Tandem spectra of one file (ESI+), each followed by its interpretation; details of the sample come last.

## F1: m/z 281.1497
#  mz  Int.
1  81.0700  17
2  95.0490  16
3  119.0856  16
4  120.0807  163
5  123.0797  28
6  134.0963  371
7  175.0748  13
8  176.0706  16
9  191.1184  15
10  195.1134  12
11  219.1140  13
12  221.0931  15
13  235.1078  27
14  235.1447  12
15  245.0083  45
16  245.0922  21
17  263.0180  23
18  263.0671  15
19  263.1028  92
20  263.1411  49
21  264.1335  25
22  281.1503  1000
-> C14H21N2O4+; most likely C14H20N2O4 as [M+H]+. No structure assigned. Class: Carboxylic acids and derivatives. Observed at 1.6 min.
Chance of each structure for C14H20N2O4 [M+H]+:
0.13 CNC(Cc1ccccc1)C(=O)NC(C(=O)O)C(C)O
0.06 2-[[4-(dimethylamino)phenyl]methylamino]pentanedioic acid, CN(C)c1ccc(CNC(CCC(=O)O)C(=O)O)cc1
0.81 other
Annotated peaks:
281.1503 C14H21N2O4+ (precursor)
235.1078 C12H15N2O3+ (C2H6O lost)
191.1184 C11H15N2O+ (C3H6O3 lost)
176.0706 C10H10NO2+
134.0963 C9H12N+
120.0807 C8H10N+
119.0856 C9H11+
95.0490 C6H7O+
81.0700 C6H9+

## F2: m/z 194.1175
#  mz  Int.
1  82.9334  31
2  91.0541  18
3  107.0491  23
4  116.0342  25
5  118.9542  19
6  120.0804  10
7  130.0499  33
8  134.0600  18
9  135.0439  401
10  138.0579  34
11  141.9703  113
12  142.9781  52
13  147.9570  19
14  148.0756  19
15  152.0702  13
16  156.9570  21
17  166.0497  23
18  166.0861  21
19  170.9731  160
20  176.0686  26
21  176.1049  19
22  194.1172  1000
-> The ion is C11H16NO2+. A better scan would help confirm this. Observed at 1.6 min.
Annotated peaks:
194.1172 C11H16NO2+ (precursor)
166.0861 C9H12NO2+ (C2H4 lost)
148.0756 C9H10NO+ (C2H6O lost)
135.0439 C8H7O2+ (C3H9N lost)
134.0600 C8H8NO+ (C3H8O lost)
107.0491 C7H7O+ (C4H9NO lost)
91.0541 C7H7+

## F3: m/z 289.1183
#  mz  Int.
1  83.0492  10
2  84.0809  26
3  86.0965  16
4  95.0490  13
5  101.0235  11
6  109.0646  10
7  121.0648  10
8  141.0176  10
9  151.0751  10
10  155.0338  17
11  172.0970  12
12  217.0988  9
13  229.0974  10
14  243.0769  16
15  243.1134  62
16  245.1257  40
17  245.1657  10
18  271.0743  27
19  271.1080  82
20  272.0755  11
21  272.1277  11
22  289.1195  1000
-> C15H17N2O4+; most likely C15H16N2O4 as [M+H]+. No structure assigned. Observed at 2.0 min.
Chance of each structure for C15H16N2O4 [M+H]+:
0.42 Apaziquone, Cn1c(C=CCO)c(CO)c2c1C(=O)C=C(N1CC1)C2=O
0.58 other
Annotated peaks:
289.1195 C15H17N2O4+ (precursor)
271.1080 C15H15N2O3+ (H2O lost)
243.1134 C14H15N2O2+ (CH2O2 lost)
243.0769 C13H11N2O3+ (C2H6O lost)
229.0974 C13H13N2O2+ (C2H4O2 lost)
155.0338 C7H7O4+
151.0751 C9H11O2+
141.0176 C6H5O4+
121.0648 C8H9O+
109.0646 C7H9O+
101.0235 C4H5O3+
95.0490 C6H7O+
86.0965 C5H12N+
84.0809 C5H10N+
83.0492 C5H7O+

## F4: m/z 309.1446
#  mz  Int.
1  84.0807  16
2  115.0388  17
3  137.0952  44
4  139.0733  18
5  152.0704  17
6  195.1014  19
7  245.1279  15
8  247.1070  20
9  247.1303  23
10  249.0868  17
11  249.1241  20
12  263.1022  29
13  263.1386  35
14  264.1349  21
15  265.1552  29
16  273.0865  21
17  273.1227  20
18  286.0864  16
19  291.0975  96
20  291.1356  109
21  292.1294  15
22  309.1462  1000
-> C15H21N2O5+; most likely C15H20N2O5 as [M+H]+. No structure assigned. A better scan would help confirm this. Observed at 1.9 min.
Annotated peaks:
309.1462 C15H21N2O5+ (precursor)
273.1227 C15H17N2O3+ (2 H2O lost)
265.1552 C14H21N2O3+ (CO2 lost)
263.1386 C14H19N2O3+ (CH2O2 lost)
263.1022 C13H15N2O4+ (C2H6O lost)
249.1241 C13H17N2O3+ (C2H4O2 lost)
249.0868 C12H13N2O4+ (C3H8O lost)
247.1070 C13H15N2O3+ (C2H6O2 lost)
245.1279 C14H17N2O2+ (CH2O2 + H2O lost)
195.1014 C11H15O3+
152.0704 C8H10NO2+
137.0952 C9H13O+
115.0388 C5H7O3+
84.0807 C5H10N+

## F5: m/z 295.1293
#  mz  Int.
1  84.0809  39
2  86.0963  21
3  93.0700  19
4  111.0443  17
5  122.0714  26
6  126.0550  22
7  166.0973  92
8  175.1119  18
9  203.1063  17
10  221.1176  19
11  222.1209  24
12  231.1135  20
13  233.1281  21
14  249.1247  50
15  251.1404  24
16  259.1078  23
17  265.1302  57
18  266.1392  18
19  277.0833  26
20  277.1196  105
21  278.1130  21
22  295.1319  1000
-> Losses from the precursor: H2O to 277.1196, 2 H2O to 259.1078, CO2 to 251.1404, CH2O2 to 249.1247. By mass alone: 166.0973 C8H12N3O+, 126.0550 C6H8NO2+, 122.0714 C6H8N3+, 111.0443 C6H7O2+, 93.0700 C7H9+, 86.0963 C5H12N+, 84.0809 C5H10N+. Often a marker: 86.0963 (leucine or isoleucine immonium), 84.0809 (lysine or pipecolate immonium); isomers are possible. Observed at 1.2 min.

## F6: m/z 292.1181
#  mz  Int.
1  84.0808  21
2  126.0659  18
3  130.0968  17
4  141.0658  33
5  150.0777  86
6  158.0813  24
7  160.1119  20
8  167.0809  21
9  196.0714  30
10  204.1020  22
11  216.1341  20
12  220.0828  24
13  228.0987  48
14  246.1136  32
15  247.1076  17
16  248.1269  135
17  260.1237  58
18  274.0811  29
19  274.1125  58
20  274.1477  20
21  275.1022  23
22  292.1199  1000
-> Losses from the precursor: CO2 to 248.1269. By mass alone: 160.1119 C11H14N+, 158.0813 C7H12NO3+, 150.0777 C6H8N5+, 141.0658 C6H9N2O2+, 126.0659 C5H8N3O+, 84.0808 C5H10N+. Often a marker: 84.0808 (lysine or pipecolate immonium); isomers are possible. Observed at 1.3 min.

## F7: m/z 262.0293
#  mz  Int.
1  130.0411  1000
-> [M+H]+ of C8H8FN3O4S; best candidate, uncertain: Emtricitabine carboxylic acid, Nc1nc(=O)n(C2CSC(C(=O)O)O2)cc1F. Observed at 1.2 min.
Chance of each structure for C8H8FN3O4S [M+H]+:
0.60 Emtricitabine carboxylic acid, Nc1nc(=O)n(C2CSC(C(=O)O)O2)cc1F
0.40 other
Annotated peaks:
130.0411 C4H5FN3O+

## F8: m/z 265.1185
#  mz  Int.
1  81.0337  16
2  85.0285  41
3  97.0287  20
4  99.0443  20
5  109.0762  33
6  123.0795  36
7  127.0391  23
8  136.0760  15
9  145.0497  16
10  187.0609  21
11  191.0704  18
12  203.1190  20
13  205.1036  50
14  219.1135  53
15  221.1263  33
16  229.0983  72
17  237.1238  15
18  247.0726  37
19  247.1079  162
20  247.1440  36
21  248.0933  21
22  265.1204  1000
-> Losses from the precursor: H2O to 247.1079, 2 H2O to 229.0983, CH2O2 to 219.1135. By mass alone: 145.0497 C6H9O4+, 136.0760 C8H10NO+, 127.0391 C6H7O3+, 109.0762 C6H9N2+, 99.0443 C5H7O2+, 97.0287 C5H5O2+, 85.0285 C4H5O2+, 81.0337 C5H5O+. Observed at 2.0 min.

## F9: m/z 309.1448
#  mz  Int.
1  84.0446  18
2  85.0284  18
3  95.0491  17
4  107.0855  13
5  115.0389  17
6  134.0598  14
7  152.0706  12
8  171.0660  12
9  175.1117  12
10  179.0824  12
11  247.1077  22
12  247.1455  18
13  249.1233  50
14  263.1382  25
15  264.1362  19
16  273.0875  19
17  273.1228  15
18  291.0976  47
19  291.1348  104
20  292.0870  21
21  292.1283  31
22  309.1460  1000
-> C15H21N2O5+; most likely C15H20N2O5 as [M+H]+. No structure assigned. Observed at 1.4 min.
Annotated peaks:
309.1460 C15H21N2O5+ (precursor)
291.1348 C15H19N2O4+ (H2O lost)
273.1228 C15H17N2O3+ (2 H2O lost)
263.1382 C14H19N2O3+ (CH2O2 lost)
249.1233 C13H17N2O3+ (C2H4O2 lost)
247.1077 C13H15N2O3+ (C2H6O2 lost)
179.0824 C9H11N2O2+
175.1117 C12H15O+
171.0660 C8H11O4+
152.0706 C8H10NO2+
134.0598 C8H8NO+
115.0389 C5H7O3+
107.0855 C8H11+
95.0491 C6H7O+
85.0284 C4H5O2+
84.0446 C4H6NO+

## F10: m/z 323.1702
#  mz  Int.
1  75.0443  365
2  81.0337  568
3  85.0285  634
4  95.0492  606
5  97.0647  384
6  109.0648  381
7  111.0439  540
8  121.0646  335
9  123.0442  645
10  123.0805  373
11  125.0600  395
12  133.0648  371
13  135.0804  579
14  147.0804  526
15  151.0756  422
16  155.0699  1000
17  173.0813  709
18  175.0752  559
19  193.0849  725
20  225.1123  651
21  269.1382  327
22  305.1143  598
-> Losses from the precursor: 3 H2O to 269.1382. By mass alone: 123.0442 C7H7O2+, 121.0646 C8H9O+, 111.0439 C6H7O2+, 109.0648 C7H9O+, 97.0647 C6H9O+, 95.0492 C6H7O+, 85.0285 C4H5O2+, 81.0337 C5H5O+, 75.0443 C3H7O2+. Observed at 1.7 min.

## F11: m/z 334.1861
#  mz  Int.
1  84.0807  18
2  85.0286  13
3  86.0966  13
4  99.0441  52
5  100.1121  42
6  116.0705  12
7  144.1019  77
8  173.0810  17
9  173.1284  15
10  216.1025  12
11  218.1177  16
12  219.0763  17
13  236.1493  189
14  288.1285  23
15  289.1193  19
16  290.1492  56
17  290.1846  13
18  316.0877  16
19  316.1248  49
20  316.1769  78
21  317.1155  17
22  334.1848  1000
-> By mass alone: 173.1284 C8H17N2O2+, 173.0810 C8H13O4+, 144.1019 C7H14NO2+, 116.0705 C5H10NO2+, 100.1121 C6H14N+, 99.0441 C5H7O2+, 86.0966 C5H12N+, 85.0286 C4H5O2+, 84.0807 C5H10N+. Observed at 1.2 min.

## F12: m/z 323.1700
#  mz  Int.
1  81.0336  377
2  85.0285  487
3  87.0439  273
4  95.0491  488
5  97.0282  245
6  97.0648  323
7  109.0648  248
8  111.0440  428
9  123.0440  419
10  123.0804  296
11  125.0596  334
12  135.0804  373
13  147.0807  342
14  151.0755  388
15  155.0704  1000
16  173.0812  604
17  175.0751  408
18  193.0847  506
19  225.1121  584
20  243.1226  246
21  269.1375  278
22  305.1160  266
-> Losses from the precursor: 3 H2O to 269.1375. Formula candidates: C14H27O8+ (score 0.85, explains 90%). The first would be C14H26O8 as [M+H]+. Under C14H27O8+: main product ions: 269.1375 C14H21O5+, 243.1226 C12H19O5+, 225.1121 C12H17O4+, 175.0751 C11H11O2+, 173.0812 C8H13O4+, 155.0704 C8H11O3+, 151.0755 C9H11O2+, 147.0807 C10H11O+, 125.0596 C7H9O2+, 123.0440 C7H7O2+, 111.0440 C6H7O2+, 109.0648 C7H9O+, 97.0648 C6H9O+, 97.0282 C5H5O2+, 95.0491 C6H7O+, 87.0439 C4H7O2+, 85.0285 C4H5O2+, 81.0336 C5H5O+. Observed at 1.4 min.

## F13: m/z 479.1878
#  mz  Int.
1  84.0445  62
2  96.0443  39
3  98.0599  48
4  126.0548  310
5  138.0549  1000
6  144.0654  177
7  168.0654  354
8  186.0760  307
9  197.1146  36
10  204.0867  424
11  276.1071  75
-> [M+H-H2O]+ of C19H32N2O13; probably (NAG)(NAM)-None, CC(=O)NC1C(OC2C(CO)OC(O)C(NC(C)=O)C2OC(C)C(=O)O)OC(CO)C(O)C1O or a near isomer. Class: Organooxygen compounds. Observed at 1.6 min.
Chance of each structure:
0.48 (NAG)(NAM)-None, CC(=O)NC1C(OC2C(CO)OC(O)C(NC(C)=O)C2OC(C)C(=O)O)OC(CO)C(O)C1O as [M+H-H2O]+
0.07 (NAG)(anNAM)-None, CC(=O)NC1C(OC2C3COC(O3)C(NC(C)=O)C2OC(C)C(=O)O)OC(CO)C(O)C1O as [M+H]+
0.07 beta-MurNAc-(1->4)-GlcpNAc, CC(=O)NC1C(O)OC(CO)C(OC2OC(CO)C(O)C(OC(C)C(=O)O)C2NC(C)=O)C1O as [M+H-H2O]+
0.03 CC(=O)NC1C(OC(=O)C(C)OC2C(O)C(CO)OC(O)C2NC(C)=O)OC(CO)C(O)C1O as [M+H-H2O]+
0.35 other
Annotated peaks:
276.1071 C11H18NO7+
204.0867 C8H14NO5+
186.0760 C8H12NO4+
168.0654 C8H10NO3+
144.0654 C6H10NO3+
138.0549 C7H8NO2+
126.0548 C6H8NO2+
98.0599 C5H8NO+
84.0445 C4H6NO+

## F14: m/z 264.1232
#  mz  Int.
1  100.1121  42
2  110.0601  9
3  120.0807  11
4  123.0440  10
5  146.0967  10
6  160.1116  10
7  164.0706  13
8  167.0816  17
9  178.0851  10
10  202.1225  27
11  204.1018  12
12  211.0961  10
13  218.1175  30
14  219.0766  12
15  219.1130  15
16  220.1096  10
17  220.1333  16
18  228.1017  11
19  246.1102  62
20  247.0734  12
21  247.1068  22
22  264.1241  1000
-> C14H18NO4+; most likely C14H17NO4 as [M+H]+. No structure assigned. Observed at 1.7 min.
Annotated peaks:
264.1241 C14H18NO4+ (precursor)
228.1017 C14H14NO2+ (2 H2O lost)
220.1333 C13H18NO2+ (CO2 lost)
220.1096 C13H16O3+•
218.1175 C13H16NO2+ (CH2O2 lost)
211.0961 C11H15O4+ (C3H3N lost)
204.1018 C12H14NO2+ (C2H4O2 lost)
202.1225 C13H16NO+ (CH2O3 lost)
164.0706 C9H10NO2+
160.1116 C11H14N+
146.0967 C10H12N+
123.0440 C7H7O2+
120.0807 C8H10N+
110.0601 C6H8NO+
100.1121 C6H14N+

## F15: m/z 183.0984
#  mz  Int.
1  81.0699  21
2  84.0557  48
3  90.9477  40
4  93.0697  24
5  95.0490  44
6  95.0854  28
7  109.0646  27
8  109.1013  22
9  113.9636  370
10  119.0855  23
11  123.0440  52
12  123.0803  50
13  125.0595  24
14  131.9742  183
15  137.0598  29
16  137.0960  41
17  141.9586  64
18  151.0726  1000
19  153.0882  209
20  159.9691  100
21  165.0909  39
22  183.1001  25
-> Losses from the precursor: CH2O to 153.0882, CH4O to 151.0726. By mass alone: 123.0440 C7H7O2+. Observed at 1.5 min.

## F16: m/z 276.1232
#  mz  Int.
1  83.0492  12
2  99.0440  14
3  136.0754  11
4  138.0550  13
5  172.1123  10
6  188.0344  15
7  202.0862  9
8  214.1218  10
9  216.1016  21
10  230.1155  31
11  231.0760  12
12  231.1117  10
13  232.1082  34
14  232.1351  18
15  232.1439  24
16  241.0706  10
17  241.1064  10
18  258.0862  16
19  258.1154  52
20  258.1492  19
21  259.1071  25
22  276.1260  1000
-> Losses from the precursor: C2H4O2 to 216.1016. By mass alone: 172.1123 C12H14N+, 138.0550 C7H8NO2+, 136.0754 C8H10NO+, 99.0440 C5H7O2+, 83.0492 C5H7O+. Often a marker: 136.0754 (tyrosine immonium); isomers are possible. Observed at 2.1 min.

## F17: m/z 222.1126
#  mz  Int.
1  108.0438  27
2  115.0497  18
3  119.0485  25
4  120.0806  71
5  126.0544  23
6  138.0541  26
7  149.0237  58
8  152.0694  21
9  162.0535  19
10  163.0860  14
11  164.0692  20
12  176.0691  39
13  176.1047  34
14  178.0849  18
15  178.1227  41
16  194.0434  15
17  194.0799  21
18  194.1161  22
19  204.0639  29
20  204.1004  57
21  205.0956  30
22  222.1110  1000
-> C12H16NO3+; most likely C12H15NO3 as [M+H]+. No structure assigned. Observed at 1.3 min.

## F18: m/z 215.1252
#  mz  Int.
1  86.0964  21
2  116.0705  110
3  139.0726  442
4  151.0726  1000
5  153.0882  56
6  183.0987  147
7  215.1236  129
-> Tentatively 2-N,4-N-bis(methoxymethyl)-1,3,5-triazine-2,4,6-triamine, COCNc1nc(N)nc(NCOC)n1 or a related isomer (C7H14N6O2, [M+H]+). Observed at 1.5 min.
Chance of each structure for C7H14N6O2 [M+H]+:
0.30 2-N,2-N-bis(methoxymethyl)-1,3,5-triazine-2,4,6-triamine, COCN(COC)c1nc(N)nc(N)n1
0.30 2-N,4-N-bis(methoxymethyl)-1,3,5-triazine-2,4,6-triamine, COCNc1nc(N)nc(NCOC)n1
0.40 other
Annotated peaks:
215.1236 C7H15N6O2+ (precursor)
183.0987 C6H11N6O+ (CH4O lost)

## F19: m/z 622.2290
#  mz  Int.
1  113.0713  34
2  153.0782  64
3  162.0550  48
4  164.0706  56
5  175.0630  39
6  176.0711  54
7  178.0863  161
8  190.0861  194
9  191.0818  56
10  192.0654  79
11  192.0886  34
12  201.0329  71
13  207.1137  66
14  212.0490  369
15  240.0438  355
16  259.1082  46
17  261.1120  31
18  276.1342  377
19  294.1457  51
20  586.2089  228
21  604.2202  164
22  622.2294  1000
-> Losses from the precursor: 2 H2O to 586.2089. By mass alone: 113.0713 C5H9N2O+. Observed at 1.9 min.

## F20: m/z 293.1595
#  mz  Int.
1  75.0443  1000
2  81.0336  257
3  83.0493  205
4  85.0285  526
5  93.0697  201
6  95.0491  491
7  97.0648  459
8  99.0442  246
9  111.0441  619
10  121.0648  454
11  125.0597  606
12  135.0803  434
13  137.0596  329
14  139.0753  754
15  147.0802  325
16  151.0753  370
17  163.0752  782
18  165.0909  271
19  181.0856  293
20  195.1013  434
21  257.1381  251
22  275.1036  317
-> Losses from the precursor: 2 H2O to 257.1381. Formula candidates: C13H25O7+ (score 0.88, explains 96%). The first would be C13H24O7 as [M+H]+. Under C13H25O7+: fragments: 257.1381 C13H21O5+, 195.1013 C11H15O3+, 181.0856 C10H13O3+, 165.0909 C10H13O2+, 163.0752 C10H11O2+, 151.0753 C9H11O2+, 147.0802 C10H11O+, 139.0753 C8H11O2+, 137.0596 C8H9O2+, 125.0597 C7H9O2+, 121.0648 C8H9O+, 111.0441 C6H7O2+, 99.0442 C5H7O2+, 97.0648 C6H9O+, 95.0491 C6H7O+, 93.0697 C7H9+, 85.0285 C4H5O2+, 83.0493 C5H7O+, 81.0336 C5H5O+, 75.0443 C3H7O2+. Observed at 1.4 min.

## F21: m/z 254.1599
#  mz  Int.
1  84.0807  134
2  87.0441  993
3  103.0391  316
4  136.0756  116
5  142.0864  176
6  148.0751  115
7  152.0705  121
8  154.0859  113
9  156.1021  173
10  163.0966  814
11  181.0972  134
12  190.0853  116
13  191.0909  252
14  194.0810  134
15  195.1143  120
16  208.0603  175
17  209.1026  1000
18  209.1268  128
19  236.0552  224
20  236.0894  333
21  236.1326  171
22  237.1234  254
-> Losses from the precursor: C2H7N to 209.1026, C3H9NO2 to 163.0966. By mass alone: 163.0966 C7H15O4+. Formula candidates: C10H24NO6+ (score 0.48, explains 58%). Observed at 1.7 min.

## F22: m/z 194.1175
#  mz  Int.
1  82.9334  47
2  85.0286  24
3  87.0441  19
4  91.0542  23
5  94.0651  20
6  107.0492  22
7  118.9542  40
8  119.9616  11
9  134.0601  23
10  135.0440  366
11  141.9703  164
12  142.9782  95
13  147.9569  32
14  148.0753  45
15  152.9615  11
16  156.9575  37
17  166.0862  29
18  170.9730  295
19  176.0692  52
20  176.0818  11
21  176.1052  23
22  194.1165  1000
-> The ion is C11H16NO2+. A better scan would help confirm this. Observed at 1.3 min.

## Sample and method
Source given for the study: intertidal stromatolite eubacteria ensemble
Mass spectrometer: Q Exactive
Study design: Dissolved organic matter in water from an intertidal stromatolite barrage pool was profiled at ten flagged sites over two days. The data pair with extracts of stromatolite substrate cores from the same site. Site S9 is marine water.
Preparation in this study: Water filtered, solid-phase extracted (PPL), eluted with methanol; reverse-phase C18 LC-MS on Q Exactive, positive electrospray.
Run details: setting: stromatolite barrage pool; material: pool water (dissolved organic matter); site: S6; method: C18 reverse phase, positive ESI, Q Exactive
Study: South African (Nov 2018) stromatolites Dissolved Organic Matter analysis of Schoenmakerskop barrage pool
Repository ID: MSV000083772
